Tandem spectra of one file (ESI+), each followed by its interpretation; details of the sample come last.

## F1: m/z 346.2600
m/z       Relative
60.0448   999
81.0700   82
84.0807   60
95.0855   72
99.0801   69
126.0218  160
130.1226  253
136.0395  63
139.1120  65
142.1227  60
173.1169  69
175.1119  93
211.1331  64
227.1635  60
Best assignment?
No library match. Formula: undetermined. Fragments with one fitting formula: 173.1169 C9H17O3+, 142.1227 C8H16NO+, 139.1120 C9H15O+, 130.1226 C7H16NO+, 99.0801 C6H11O+, 95.0855 C7H11+, 84.0807 C5H10N+, 81.0700 C6H9+, 60.0448 C2H6NO+. Observed at 3.7 min.

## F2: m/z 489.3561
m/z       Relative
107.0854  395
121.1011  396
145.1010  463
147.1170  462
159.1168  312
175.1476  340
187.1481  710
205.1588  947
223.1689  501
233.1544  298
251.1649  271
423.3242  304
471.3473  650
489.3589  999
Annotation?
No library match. Formula: undetermined. Mass differences fit H2O to 471.3473. Fragments with one fitting formula: 159.1168 C12H15+, 147.1170 C11H15+, 145.1010 C11H13+, 121.1011 C9H13+, 107.0854 C8H11+. Observed at 3.7 min.

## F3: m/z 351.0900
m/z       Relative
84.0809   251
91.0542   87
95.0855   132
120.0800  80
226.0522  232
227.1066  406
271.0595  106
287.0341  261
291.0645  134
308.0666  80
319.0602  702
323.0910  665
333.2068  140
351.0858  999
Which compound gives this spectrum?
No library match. Formula: undetermined. Fragments with one fitting formula: 120.0800 C8H10N+, 95.0855 C7H11+, 91.0542 C7H7+, 84.0809 C5H10N+. Observed at 3.7 min.

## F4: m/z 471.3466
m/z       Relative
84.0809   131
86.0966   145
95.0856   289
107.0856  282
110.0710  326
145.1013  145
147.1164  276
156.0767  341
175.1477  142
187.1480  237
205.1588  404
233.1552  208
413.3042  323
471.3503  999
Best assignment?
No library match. Formula: undetermined. Fragments with one fitting formula: 156.0767 C6H10N3O2+, 147.1164 C11H15+, 145.1013 C11H13+, 110.0710 C5H8N3+, 107.0856 C8H11+, 95.0856 C7H11+, 86.0966 C5H12N+, 84.0809 C5H10N+. Observed at 3.7 min.

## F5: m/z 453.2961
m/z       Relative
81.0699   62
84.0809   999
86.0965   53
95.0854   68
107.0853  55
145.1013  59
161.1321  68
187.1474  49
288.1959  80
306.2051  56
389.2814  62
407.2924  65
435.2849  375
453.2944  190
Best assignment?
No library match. Candidate ion formulas, none certain: C24H41N2O6+, score 0.84. Top candidate: [M+H]+ of C24H40N2O6. If C24H41N2O6+: main product ions: 435.2849 C24H39N2O5+, 306.2051 C18H28NO3+, 288.1959 C18H26NO2+, 187.1474 C14H19+, 161.1321 C12H17+, 145.1013 C11H13+, 107.0853 C8H11+, 95.0854 C7H11+, 86.0965 C5H12N+, 84.0809 C5H10N+, 81.0699 C6H9+. Mass differences fit H2O to 435.2849. Observed at 3.7 min.

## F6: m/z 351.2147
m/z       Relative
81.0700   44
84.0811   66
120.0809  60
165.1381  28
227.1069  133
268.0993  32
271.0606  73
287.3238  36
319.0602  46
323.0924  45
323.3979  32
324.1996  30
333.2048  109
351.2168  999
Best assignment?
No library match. Formula: undetermined. Mass differences fit H2O to 333.2048. Fragments with one fitting formula: 165.1381 C10H17N2+, 120.0809 C8H10N+, 84.0811 C5H10N+, 81.0700 C6H9+. Observed at 3.7 min.

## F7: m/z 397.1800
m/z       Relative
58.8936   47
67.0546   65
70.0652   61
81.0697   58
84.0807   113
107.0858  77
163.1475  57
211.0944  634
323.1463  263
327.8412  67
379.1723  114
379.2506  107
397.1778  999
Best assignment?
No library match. Formula: undetermined. Fragments with one fitting formula: 163.1475 C12H19+, 107.0858 C8H11+, 84.0807 C5H10N+, 81.0697 C6H9+, 70.0652 C4H8N+, 67.0546 C5H7+. Observed at 3.7 min.

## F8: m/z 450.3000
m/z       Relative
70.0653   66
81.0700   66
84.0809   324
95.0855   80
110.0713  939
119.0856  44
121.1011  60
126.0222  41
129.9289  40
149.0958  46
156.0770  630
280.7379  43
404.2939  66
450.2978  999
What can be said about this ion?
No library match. Formula: undetermined. Fragments with one fitting formula: 121.1011 C9H13+, 110.0713 C5H8N3+, 95.0855 C7H11+, 84.0809 C5H10N+, 81.0700 C6H9+, 70.0653 C4H8N+. Observed at 3.7 min.

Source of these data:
Sample origin: Mus musculus
Mass spectrometer: Q Exactive
Sample metadata: latitude and longitude as deposited: 42.06 N, 87.67 W; sleep: ad libitum; material: stool; strain: C57BL/6N; extract: methanol-water (1:1); time: necropsy; method: C18 reverse phase, positive mode, Q Exactive; treatment: BBS (control)
Study: ONR Primary - Stool
MassIVE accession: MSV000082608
